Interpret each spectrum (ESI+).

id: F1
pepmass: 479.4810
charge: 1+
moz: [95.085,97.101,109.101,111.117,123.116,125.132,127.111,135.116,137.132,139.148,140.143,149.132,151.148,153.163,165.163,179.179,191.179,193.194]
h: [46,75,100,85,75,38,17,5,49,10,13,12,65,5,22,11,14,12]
ion: ["C7H11+","C7H13+","C8H13+","C8H15+","C9H15+","C9H17+","C8H15O+","C10H15+","C10H17+","C10H19+",null,"C11H17+","C11H19+","C11H21+","C12H21+","C13H23+","C14H23+","C14H25+"]
Call: Ion formula probably C32H63O2+. This scan alone may not settle the call. Estimated probability 0.87. Retention 47.5 min.

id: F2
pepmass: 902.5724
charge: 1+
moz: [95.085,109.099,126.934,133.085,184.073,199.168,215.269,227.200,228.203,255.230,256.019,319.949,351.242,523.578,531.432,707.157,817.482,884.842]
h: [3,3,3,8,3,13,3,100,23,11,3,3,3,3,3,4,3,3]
ion: [null,null,null,null,null,"C12H23O2+",null,"C14H27O2+",null,"C16H31O2+",null,null,null,null,null,null,null,null]
Call: Ion formula probably C47H85NO13P+. This ion alone may not settle the call. Estimated probability 0.50. Retention 47.5 min.

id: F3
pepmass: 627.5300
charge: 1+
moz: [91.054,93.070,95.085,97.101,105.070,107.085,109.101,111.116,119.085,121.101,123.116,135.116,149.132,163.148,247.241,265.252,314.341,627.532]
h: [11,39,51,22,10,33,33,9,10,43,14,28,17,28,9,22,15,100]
ion: ["C7H7+","C7H9+","C7H11+","C7H13+","C8H9+","C8H11+","C8H13+","C8H15+","C9H11+","C9H13+","C9H15+","C10H15+","C11H17+","C12H19+","C18H31+","C18H33O+",null,"C41H71O4+ (precursor)"]
Call: Ion formula probably C41H71O4+. Retention 47.8 min.

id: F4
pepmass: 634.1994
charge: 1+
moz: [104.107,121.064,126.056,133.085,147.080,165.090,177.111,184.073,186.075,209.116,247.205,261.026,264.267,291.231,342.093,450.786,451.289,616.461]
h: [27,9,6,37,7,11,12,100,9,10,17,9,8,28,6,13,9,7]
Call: Small ions: 126.056 C6H8NO2+, 104.107 C5H14NO+. No confident formula. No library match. Retention 47.8 min.

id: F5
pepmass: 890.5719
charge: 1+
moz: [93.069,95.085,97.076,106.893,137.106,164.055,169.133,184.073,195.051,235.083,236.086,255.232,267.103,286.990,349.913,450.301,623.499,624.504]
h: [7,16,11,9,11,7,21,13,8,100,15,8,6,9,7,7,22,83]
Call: Small ions: 97.076 C5H9N2+, 95.085 C7H11+. No confident formula. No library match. Retention 48.0 min.

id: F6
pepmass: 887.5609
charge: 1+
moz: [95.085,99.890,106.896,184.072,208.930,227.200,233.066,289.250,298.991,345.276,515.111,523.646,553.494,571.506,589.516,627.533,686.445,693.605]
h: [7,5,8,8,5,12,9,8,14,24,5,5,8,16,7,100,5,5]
ion: ["C7H11+",null,null,null,null,"C14H27O2+","C9H13O7+","C20H33O+",null,"C23H37O2+",null,null,"C38H65O2+","C38H67O3+","C38H69O4+","C41H71O4+",null,"C43H81O6+"]
Call: Probably PI 38:4, C47H83O13P, as [M+H]+. Estimated probability 0.76. Retention 48.0 min.

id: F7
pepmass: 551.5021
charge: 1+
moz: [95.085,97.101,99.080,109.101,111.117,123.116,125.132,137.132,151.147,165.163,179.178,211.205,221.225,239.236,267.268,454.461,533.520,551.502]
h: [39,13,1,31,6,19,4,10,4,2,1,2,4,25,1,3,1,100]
ion: ["C7H11+","C7H13+",null,"C8H13+","C8H15+","C9H15+","C9H17+","C10H17+","C11H19+","C12H21+",null,"C14H27O+","C16H29+","C16H31O+",null,null,null,"C35H67O4+ (precursor)"]
Call: The ion is C35H67O4+. Class: Glycerolipids. Estimated probability 1.00. Retention 48.4 min.

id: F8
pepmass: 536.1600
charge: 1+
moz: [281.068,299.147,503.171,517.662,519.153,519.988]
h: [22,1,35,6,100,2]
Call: Reads as siloxane background ion. This scan alone may not settle the call. Estimated probability 0.93. Retention 48.5 min.

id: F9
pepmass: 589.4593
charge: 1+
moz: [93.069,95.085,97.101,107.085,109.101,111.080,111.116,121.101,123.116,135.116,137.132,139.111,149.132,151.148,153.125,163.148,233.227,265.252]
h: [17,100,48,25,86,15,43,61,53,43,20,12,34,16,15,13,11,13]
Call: Small ions: 163.148 C12H19+, 151.148 C11H19+, 149.132 C11H17+, 123.116 C9H15+, 121.101 C9H13+, 111.116 C8H15+, 109.101 C8H13+, 107.085 C8H11+, 97.101 C7H13+, 95.085 C7H11+, 93.069 C7H9+. Ranked ion formulas (unconfirmed): C40H61O3+ 0.26. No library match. Retention 48.8 min.

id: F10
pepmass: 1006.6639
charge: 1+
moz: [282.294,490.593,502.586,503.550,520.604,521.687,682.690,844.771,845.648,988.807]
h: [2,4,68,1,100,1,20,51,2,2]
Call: The ion is C52H96NO17+. This scan alone may not settle the call. Much of the strong signal is not assigned to this ion. Retention 49.3 min.

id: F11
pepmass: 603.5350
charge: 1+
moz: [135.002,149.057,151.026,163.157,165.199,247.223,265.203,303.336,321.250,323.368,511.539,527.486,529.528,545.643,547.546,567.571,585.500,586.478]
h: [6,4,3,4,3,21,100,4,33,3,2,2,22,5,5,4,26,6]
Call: The ion is C39H71O4+. This scan alone may not settle the call. Retention 49.5 min.

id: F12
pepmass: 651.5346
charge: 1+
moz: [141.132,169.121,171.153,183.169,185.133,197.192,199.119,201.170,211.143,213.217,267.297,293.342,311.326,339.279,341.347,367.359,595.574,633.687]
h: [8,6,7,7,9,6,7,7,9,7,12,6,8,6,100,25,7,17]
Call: The ion is C43H71O4+. This scan alone may not settle the call. Much of the strong signal is not assigned to this ion. Retention 49.5 min.

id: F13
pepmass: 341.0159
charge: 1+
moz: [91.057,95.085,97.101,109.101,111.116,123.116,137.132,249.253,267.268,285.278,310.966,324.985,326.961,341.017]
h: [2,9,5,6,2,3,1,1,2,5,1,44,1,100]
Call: Small ions: 111.116 C8H15+, 109.101 C8H13+, 97.101 C7H13+, 95.085 C7H11+. Ranked ion formulas (unconfirmed): C16H15Cl2O2S+ 0.30. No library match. Retention 50.1 min.

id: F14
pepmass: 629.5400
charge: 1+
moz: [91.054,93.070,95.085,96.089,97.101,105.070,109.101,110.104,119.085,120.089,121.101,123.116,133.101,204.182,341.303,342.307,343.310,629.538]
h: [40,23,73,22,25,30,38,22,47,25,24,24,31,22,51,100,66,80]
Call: Ion formula probably C41H71O4+. What was isolated is the M+2 isotope of that ion. Estimated probability 0.72. Retention 50.2 min.

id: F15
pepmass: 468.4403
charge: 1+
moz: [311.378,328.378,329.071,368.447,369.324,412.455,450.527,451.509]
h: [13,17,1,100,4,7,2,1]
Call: The ion is C29H58NO3+. This scan alone may not settle the call. Much of the strong signal is not assigned to this ion. Retention 51.0 min.

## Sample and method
Organism: Homo sapiens
Instrument: LTQ Orbitrap Velos
Method: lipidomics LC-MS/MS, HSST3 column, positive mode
Material: primary lung fibroblasts
Treatment: icMERS-CoV infection
Time: 36 h
Data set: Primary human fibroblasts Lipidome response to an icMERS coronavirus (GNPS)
